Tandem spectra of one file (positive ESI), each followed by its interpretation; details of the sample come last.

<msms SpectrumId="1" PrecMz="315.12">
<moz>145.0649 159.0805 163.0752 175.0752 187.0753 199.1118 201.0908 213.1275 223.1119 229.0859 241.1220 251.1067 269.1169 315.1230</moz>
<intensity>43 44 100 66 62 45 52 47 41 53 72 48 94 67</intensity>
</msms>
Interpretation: No formula scored well. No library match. tR 82 s.

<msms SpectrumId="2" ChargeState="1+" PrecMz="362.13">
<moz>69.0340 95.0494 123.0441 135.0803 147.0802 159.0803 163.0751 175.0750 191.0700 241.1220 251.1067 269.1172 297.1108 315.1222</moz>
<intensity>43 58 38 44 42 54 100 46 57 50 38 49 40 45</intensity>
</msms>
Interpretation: Low-mass fragments fit 135.0803 C9H11O+, 123.0441 C7H7O2+, 95.0494 C6H7O+, 69.0340 C4H5O+. No formula scored well. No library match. tR 82 s.

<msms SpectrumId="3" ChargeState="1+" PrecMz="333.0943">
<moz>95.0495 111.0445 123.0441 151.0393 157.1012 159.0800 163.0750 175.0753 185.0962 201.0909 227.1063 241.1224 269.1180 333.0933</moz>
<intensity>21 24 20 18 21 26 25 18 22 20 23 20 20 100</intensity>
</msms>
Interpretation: Low-mass fragments fit 123.0441 C7H7O2+, 111.0445 C6H7O2+, 95.0495 C6H7O+. No formula scored well. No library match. tR 84 s.

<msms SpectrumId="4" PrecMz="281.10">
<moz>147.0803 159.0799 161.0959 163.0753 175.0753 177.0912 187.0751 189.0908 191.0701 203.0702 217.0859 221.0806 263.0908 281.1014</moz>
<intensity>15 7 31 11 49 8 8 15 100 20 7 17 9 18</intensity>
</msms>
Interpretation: No formula scored well. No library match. tR 84 s.

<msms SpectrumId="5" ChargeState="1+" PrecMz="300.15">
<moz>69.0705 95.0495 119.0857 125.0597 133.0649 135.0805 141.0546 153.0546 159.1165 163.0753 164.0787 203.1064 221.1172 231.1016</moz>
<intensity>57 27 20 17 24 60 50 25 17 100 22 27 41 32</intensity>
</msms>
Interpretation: Low-mass fragments fit 119.0857 C9H11+, 95.0495 C6H7O+, 69.0705 C5H9+. No formula scored well. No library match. tR 96 s.

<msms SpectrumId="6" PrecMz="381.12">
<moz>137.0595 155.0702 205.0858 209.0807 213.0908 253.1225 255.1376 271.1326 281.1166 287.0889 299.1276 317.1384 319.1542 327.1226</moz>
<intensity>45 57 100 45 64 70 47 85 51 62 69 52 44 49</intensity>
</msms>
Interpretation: Low-mass fragments fit 155.0702 C8H11O3+. No formula scored well. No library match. tR 97 s.

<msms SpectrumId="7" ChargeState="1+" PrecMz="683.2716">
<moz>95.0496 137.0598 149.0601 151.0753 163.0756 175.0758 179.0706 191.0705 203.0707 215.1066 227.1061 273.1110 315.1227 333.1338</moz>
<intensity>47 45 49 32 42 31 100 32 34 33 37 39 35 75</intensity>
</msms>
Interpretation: Low-mass fragments fit 95.0496 C6H7O+. No formula scored well. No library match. tR 102 s.

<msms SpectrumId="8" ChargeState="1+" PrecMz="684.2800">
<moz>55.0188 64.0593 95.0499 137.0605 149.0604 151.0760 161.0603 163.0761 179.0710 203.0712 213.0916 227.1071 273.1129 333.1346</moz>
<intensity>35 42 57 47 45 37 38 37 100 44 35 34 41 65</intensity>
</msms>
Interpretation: Low-mass fragments fit 151.0760 C9H11O2+. No formula scored well. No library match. tR 104 s.

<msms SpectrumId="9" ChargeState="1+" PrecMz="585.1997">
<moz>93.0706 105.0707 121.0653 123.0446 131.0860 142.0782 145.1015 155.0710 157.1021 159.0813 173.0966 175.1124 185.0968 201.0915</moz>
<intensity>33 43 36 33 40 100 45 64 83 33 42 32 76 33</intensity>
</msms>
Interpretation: Low-mass fragments fit 131.0860 C10H11+, 123.0446 C7H7O2+, 121.0653 C8H9O+. No formula scored well. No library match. tR 106 s.

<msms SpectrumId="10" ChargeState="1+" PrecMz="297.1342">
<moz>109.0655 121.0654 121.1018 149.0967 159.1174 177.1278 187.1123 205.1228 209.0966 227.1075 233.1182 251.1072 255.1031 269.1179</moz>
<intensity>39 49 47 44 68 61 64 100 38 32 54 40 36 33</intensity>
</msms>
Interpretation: Low-mass fragments fit 149.0967 C10H13O+, 121.0654 C8H9O+. No formula scored well. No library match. tR 107 s.

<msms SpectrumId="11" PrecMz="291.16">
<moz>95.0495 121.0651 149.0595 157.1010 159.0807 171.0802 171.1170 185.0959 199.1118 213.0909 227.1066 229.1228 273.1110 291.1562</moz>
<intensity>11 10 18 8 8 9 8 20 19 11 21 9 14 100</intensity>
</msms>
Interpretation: Low-mass fragments fit 171.1170 C13H15+, 157.1010 C12H13+, 121.0651 C8H9O+, 95.0495 C6H7O+. No formula scored well. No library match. tR 109 s.

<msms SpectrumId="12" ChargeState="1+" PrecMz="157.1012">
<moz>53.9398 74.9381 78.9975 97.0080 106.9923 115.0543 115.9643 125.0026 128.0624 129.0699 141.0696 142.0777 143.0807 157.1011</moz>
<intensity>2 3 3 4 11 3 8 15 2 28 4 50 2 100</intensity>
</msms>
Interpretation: Low-mass fragments fit 141.0696 C11H9+, 129.0699 C10H9+, 115.0543 C9H7+. No formula scored well. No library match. tR 118 s.

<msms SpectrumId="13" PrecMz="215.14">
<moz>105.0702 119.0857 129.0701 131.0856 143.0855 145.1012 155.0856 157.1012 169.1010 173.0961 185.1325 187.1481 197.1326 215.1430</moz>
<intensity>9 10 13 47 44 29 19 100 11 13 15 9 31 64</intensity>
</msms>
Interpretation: Low-mass fragments fit 169.1010 C13H13+, 157.1012 C12H13+, 155.0856 C12H11+, 143.0855 C11H11+, 119.0857 C9H11+, 105.0702 C8H9+. No formula scored well. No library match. tR 118 s.

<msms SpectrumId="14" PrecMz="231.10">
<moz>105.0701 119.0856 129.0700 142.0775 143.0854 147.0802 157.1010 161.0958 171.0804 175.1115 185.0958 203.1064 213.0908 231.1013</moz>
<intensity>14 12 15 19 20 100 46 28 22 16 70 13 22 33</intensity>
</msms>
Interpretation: Low-mass fragments fit 157.1010 C12H13+, 143.0854 C11H11+, 129.0700 C10H9+, 119.0856 C9H11+, 105.0701 C8H9+. No formula scored well. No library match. tR 122 s.

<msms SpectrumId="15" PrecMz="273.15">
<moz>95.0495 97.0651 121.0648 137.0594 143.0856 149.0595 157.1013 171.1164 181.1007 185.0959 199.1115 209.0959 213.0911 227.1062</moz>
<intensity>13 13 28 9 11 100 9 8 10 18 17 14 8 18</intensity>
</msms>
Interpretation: Low-mass fragments fit 171.1164 C13H15+, 157.1013 C12H13+, 143.0856 C11H11+, 121.0648 C8H9O+, 97.0651 C6H9O+, 95.0495 C6H7O+. No formula scored well. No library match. tR 122 s.

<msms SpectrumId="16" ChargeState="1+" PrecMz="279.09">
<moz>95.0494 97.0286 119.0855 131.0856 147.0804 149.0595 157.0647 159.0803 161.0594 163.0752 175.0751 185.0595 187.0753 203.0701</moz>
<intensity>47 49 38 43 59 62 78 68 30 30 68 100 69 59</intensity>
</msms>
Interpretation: Low-mass fragments fit 131.0856 C10H11+, 119.0855 C9H11+, 97.0286 C5H5O2+, 95.0494 C6H7O+. No formula scored well. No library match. tR 123 s.

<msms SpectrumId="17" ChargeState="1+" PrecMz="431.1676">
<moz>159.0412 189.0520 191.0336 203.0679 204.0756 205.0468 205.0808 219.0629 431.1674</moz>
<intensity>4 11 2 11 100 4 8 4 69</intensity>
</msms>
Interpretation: No formula scored well. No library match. tR 123 s.

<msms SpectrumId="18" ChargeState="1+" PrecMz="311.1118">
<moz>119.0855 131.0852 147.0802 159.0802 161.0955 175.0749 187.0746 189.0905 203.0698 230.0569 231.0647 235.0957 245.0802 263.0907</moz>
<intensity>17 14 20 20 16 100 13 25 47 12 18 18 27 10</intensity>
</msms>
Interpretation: Low-mass fragments fit 131.0852 C10H11+, 119.0855 C9H11+. No formula scored well. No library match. tR 131 s.

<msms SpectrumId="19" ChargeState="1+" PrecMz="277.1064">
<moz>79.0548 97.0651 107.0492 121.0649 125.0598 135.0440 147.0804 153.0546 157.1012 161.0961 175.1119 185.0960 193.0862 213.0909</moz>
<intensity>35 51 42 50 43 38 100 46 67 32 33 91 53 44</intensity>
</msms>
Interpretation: Low-mass fragments fit 157.1012 C12H13+, 153.0546 C8H9O3+, 125.0598 C7H9O2+, 121.0649 C8H9O+, 107.0492 C7H7O+, 97.0651 C6H9O+, 79.0548 C6H7+. No formula scored well. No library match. tR 131 s.

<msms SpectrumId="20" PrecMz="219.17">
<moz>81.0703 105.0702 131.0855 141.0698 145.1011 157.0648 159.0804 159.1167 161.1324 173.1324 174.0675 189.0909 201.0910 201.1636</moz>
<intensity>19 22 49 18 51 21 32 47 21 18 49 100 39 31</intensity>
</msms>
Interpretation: No formula scored well. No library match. tR 131 s.

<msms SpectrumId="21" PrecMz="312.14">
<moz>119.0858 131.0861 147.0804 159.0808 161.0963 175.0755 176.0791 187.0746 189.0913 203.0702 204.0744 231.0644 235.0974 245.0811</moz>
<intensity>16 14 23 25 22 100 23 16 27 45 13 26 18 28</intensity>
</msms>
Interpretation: Low-mass fragments fit 131.0861 C10H11+, 119.0858 C9H11+. No formula scored well. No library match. tR 131 s.

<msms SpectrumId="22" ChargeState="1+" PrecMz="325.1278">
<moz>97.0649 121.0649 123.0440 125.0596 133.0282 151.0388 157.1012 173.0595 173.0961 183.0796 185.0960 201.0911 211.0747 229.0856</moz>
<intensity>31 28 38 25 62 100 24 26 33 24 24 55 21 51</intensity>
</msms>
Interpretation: Low-mass fragments fit 157.1012 C12H13+, 125.0596 C7H9O2+, 123.0440 C7H7O2+, 121.0649 C8H9O+, 97.0649 C6H9O+. No formula scored well. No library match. tR 134 s.

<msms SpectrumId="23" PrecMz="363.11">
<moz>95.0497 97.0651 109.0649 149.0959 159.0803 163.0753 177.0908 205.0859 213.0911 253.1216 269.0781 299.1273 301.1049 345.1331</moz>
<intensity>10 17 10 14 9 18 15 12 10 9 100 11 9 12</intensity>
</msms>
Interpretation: Low-mass fragments fit 149.0959 C10H13O+, 109.0649 C7H9O+, 97.0651 C6H9O+, 95.0497 C6H7O+. No formula scored well. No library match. tR 135 s.

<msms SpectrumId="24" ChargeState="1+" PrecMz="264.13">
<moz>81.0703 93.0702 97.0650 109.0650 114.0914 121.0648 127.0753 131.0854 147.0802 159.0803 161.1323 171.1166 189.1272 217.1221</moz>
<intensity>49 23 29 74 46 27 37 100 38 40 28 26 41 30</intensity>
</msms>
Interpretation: Tentative composition C15H19O4+. The selected precursor is its M+1 isotope peak. Estimated probability 0.78. tR 138 s.

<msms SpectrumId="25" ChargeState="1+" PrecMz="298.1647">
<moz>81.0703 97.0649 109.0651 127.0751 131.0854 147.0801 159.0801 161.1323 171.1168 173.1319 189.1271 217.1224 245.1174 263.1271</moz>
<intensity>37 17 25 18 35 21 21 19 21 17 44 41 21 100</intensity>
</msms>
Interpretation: Low-mass fragments fit 161.1323 C12H17+, 131.0854 C10H11+, 127.0751 C7H11O2+, 109.0651 C7H9O+, 97.0649 C6H9O+, 81.0703 C6H9+. No formula scored well. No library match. tR 138 s.

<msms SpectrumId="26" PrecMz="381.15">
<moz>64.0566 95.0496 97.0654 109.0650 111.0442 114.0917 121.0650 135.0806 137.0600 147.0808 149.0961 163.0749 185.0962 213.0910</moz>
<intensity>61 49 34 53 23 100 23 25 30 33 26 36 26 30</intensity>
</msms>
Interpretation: Low-mass fragments fit 149.0961 C10H13O+, 137.0600 C8H9O2+, 135.0806 C9H11O+, 121.0650 C8H9O+, 114.0917 C6H12NO+, 111.0442 C6H7O2+, 109.0650 C7H9O+, 97.0654 C6H9O+, 95.0496 C6H7O+. No formula scored well. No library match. tR 145 s.

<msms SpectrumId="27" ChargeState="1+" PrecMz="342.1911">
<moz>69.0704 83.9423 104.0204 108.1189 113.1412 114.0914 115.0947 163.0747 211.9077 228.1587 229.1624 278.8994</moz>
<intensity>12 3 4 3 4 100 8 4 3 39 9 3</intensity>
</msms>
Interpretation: Low-mass fragments fit 114.0914 C6H12NO+, 69.0704 C5H9+. No formula scored well. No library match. tR 150 s.

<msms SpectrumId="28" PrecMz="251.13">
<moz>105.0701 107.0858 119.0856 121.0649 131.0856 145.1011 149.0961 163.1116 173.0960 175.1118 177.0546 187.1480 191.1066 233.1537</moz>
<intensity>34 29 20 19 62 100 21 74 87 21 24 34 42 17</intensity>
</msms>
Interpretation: Low-mass fragments fit 131.0856 C10H11+, 119.0856 C9H11+, 107.0858 C8H11+, 105.0701 C8H9+. No formula scored well. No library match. tR 152 s.

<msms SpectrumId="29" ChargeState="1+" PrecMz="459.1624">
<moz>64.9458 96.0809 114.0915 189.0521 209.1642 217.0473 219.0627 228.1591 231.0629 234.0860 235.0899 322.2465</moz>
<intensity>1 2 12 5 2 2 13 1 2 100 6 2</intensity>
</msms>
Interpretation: Low-mass fragments fit 114.0915 C6H12NO+. No formula scored well. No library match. tR 155 s.

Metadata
Source: Euphorbiaceae
Acquired on: Q-Exactive Plus
Preparation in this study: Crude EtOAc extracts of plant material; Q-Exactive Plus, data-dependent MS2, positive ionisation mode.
Setting: New Caledonia
Material: plant crude extract
Method: Q-Exactive Plus, ddMS2, positive mode
Extract: ethyl acetate
Study: New Caledonian Euphorbiaceae part1
Accession: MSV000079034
